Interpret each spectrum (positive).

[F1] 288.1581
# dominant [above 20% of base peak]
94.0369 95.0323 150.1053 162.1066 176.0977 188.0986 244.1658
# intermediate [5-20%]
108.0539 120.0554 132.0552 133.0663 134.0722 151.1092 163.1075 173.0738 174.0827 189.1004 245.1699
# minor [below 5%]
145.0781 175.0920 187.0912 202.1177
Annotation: No annotation. RT 3.4 min.

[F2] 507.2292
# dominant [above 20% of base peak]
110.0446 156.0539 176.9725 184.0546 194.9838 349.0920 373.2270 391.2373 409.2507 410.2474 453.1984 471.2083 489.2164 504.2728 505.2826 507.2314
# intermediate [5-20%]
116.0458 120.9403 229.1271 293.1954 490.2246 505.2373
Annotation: Precursor loses H2O to 489.2164, 2 H2O to 471.2083, 3 H2O to 453.1984, H3PO4 to 409.2507. RT 3.4 min.

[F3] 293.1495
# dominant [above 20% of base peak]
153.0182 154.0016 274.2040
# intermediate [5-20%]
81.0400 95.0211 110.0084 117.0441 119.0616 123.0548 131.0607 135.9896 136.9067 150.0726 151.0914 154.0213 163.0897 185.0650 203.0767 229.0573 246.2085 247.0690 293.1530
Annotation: Ranked ion formulas (unconfirmed): C15H21N2O4+ (39% of fragment height). Fragments with one fitting formula: 131.0607 C8H7N2+, 117.0441 C7H5N2+. RT 3.6 min.

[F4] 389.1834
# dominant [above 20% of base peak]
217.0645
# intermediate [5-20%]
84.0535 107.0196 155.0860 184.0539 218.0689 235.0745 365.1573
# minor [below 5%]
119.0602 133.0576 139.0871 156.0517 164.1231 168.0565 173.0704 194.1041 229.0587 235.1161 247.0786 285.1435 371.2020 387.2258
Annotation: Tentative composition C19H25N4O5+. RT 3.6 min.
Peak assignments: 285.1435 C13H21N2O5+ | 235.0745 C16H11O2+ | 217.0645 C16H9O+ | 173.0704 C10H9N2O+ | 155.0860 C12H11+ | 139.0871 C7H11N2O+ | 119.0602 C7H7N2+

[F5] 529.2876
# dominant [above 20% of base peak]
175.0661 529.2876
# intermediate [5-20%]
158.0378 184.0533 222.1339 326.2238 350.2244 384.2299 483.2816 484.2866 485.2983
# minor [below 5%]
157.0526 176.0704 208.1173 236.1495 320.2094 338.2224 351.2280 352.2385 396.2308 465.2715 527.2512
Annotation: Precursor loses CO2 to 485.2983, CH2O2 to 483.2816, CH2O2 + H2O to 465.2715. RT 3.6 min.

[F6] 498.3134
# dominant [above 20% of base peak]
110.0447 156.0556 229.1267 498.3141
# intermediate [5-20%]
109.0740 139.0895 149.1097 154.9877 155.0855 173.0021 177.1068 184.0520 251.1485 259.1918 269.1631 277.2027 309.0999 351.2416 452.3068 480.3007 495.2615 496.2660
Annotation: Precursor loses H2O to 480.3007, CH2O2 to 452.3068. Fragments with one fitting formula: 156.0556 C9H6N3+, 155.0855 C12H11+. RT 3.6 min.

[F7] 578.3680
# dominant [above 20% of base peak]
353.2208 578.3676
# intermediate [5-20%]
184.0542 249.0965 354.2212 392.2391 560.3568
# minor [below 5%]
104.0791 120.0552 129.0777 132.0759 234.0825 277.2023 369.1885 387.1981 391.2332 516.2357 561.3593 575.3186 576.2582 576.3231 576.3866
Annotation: Precursor loses H2O to 560.3568. Fragments with one fitting formula: 120.0552 C6H6N3+. RT 3.8 min.

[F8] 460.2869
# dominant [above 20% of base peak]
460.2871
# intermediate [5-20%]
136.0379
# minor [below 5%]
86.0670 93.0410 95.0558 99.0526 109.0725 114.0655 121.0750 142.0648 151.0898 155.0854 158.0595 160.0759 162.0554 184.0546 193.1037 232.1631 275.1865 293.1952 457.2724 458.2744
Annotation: Fragments with one fitting formula: 142.0648 C10H8N+, 114.0655 C4H8N3O+. RT 4.0 min.

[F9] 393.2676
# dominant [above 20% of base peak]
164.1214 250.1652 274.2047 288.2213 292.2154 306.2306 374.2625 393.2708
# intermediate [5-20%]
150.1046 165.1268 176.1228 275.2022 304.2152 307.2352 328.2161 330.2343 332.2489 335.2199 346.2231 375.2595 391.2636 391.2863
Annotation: Unknown. RT 4.0 min.

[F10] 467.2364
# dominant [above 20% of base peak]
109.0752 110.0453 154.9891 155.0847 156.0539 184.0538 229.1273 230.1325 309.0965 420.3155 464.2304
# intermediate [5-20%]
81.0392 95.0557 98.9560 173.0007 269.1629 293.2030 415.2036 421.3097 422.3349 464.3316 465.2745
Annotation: Fragments with one fitting formula: 155.0847 C12H11+, 109.0752 C6H9N2+. RT 4.0 min.

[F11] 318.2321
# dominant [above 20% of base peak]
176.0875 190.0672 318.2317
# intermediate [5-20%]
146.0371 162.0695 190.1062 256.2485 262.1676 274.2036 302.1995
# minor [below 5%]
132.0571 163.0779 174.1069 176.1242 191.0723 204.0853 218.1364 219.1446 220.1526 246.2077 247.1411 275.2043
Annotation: Precursor loses C4H8 to 262.1676. RT 4.2 min.

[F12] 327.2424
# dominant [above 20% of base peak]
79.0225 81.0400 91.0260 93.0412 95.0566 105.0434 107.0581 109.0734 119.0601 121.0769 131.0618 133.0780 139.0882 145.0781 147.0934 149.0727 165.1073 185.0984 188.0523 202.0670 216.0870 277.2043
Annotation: Fragments with one fitting formula: 119.0601 C7H7N2+. RT 4.5 min.

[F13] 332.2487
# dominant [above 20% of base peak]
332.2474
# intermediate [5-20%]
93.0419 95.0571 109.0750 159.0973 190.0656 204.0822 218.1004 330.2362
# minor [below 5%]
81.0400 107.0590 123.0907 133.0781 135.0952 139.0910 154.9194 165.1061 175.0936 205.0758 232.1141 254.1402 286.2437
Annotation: Precursor loses CH2O2 to 286.2437. RT 4.5 min.

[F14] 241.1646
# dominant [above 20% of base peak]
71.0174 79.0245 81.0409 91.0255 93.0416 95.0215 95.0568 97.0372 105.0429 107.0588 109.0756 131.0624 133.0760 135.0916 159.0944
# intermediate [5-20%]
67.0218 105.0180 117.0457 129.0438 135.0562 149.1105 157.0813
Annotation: Fragments with one fitting formula: 135.0916 C8H11N2+, 109.0756 C6H9N2+. RT 4.7 min.

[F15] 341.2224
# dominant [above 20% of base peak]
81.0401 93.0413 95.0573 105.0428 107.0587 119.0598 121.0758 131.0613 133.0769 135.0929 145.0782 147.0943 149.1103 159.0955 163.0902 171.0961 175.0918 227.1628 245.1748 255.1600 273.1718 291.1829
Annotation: Tentative composition C21H29N2O2+. Some main peaks are unassigned, so the spectrum may be mixed. RT 4.8 min.

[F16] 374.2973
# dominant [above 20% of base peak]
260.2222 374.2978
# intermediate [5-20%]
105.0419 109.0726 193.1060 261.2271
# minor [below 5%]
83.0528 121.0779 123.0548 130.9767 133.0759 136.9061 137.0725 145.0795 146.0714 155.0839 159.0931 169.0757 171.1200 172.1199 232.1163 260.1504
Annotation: Fragments with one fitting formula: 133.0759 C8H9N2+. RT 5.0 min.

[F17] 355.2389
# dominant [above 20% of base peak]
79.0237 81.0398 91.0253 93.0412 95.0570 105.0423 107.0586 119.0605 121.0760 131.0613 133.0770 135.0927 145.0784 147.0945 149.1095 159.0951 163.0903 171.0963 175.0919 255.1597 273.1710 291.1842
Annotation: Tentative composition C22H31N2O2+. Some main peaks are unassigned, so the spectrum may be mixed. RT 5.4 min.

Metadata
Species named by the depositors: Several mushrooms species
Mass spectrometer: impact HD
Setting: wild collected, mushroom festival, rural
Extract: methanol
Material: mushroom fruiting body tissue
Project: Mount Pisgah Mushrooms 2019 Samples
